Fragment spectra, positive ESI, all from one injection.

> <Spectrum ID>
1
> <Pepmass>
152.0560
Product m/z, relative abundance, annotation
152.056, 203, C5H6N5O+ (precursor)
150.090, 63, 
136.036, 298, 
135.030, 1000, C5H3N4O+
134.044, 76, 
110.035, 405, C4H4N3O+
108.044, 57, 
107.033, 55, 
94.066, 76, 
92.049, 105, 
84.081, 41, 
82.042, 41, 
80.023, 41, C3H2N3+
$$$$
Ion formula C5H6N5O+; adduct and structure open. This scan alone may not settle the call. Retention time: 0.5 min.

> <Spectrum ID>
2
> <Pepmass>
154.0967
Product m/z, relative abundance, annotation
152.058, 54, 
138.054, 22, 
137.016, 30, 
136.013, 705, 
135.056, 41, 
135.029, 343, 
134.048, 30, 
128.044, 39, 
111.038, 104, 
110.975, 22, 
110.071, 24, 
110.034, 1000, C4H4N3O+
109.077, 25, 
108.043, 29, 
108.018, 55, 
107.060, 53, C6H7N2+
107.035, 32, 
96.062, 35, 
95.060, 840, C5H7N2+
95.022, 31, 
94.064, 22, 
92.048, 23, 
83.060, 64, C4H7N2+
82.041, 47, 
81.009, 87, C3HN2O+
80.022, 25, 
68.050, 25, 
68.012, 33, 
$$$$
[M+H]+ of C7H11N3O; a weak lead is N-Acetylhistamine, CC(=O)NCCc1c[nH]cn1 or something close to it. Retention time: 0.4 min.
Possible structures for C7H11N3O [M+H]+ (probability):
- N-Acetylhistamine, CC(=O)NCCc1c[nH]cn1: 0.44
- not listed: 0.56

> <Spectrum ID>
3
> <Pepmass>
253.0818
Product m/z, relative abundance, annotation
253.083, 149, C11H13N2O5+ (precursor)
208.063, 59, 
207.076, 225, C10H11N2O3+
195.109, 108, 
193.059, 358, C9H9N2O3+
190.054, 78, 
180.054, 167, 
172.039, 124, C10H6NO2+
165.053, 302, C9H9O3+
164.071, 87, C9H10NO2+
163.049, 299, C8H7N2O2+
162.054, 84, C9H8NO2+
161.070, 334, C9H9N2O+
150.059, 87, 
149.070, 526, C8H9N2O+
147.043, 132, C9H7O2+
144.045, 344, 
137.045, 452, C4H9O5+
136.061, 1000, C7H8N2O+•
134.061, 91, 
123.046, 105, 
120.081, 176, C8H10N+
119.050, 202, 
118.064, 455, C8H8N+
110.071, 143, 
108.044, 83, C6H6NO+
91.052, 68, 
84.082, 126, 
$$$$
Best ion formula, uncertain: C11H13N2O5+. This scan alone may not settle the call. Retention time: 0.5 min.

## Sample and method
Organism or sample type: Mus musculus
Instrument: maXis
Study design: Fecal metabolomics of mice to study how APE1 protects the digestive tract from DNA damage initiated by bacterial infection. Mouse groups (wild type, heterozygous, and other genotypes) were sampled at several weeks.
Preparation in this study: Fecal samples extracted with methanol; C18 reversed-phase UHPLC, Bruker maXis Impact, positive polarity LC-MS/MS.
Method: C18 RP-UHPLC, positive mode, maXis Impact
Extract: methanol
Material: feces
Project: SEED Mouse Fecal
Repository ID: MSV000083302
